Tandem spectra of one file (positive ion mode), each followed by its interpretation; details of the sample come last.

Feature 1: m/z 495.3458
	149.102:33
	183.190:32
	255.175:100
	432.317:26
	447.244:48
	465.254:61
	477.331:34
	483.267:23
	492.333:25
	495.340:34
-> Best ion formula, uncertain: C27H47N2O6+. A better scan would help confirm this. Some main peaks are unassigned, so the spectrum may be mixed. Eluted at 331 s.

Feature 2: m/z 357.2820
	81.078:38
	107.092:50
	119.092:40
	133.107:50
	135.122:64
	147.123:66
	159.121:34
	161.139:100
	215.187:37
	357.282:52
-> Best ion formula, uncertain: C24H37O2+. Some main peaks are unassigned, so the spectrum may be mixed. Eluted at 334 s.

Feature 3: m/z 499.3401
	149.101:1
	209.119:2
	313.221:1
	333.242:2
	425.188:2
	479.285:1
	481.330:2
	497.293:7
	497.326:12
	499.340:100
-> Best ion formula, uncertain: C29H48NaO5+. A better scan would help confirm this. Eluted at 334 s.

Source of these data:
Source: Mus musculus
MS platform: impact
Study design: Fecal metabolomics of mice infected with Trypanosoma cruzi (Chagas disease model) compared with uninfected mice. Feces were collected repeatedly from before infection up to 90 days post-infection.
Sample metadata: material: feces; extract: 50% methanol; latitude and longitude as deposited: 32.84 N, 117.26 W; treatment: Trypanosoma cruzi infection (CL+Luc); method: LC-MS C18 positive ESI, maXis Impact; health: Chagas disease (infected); infection phase: post; time: day 10 post-infection
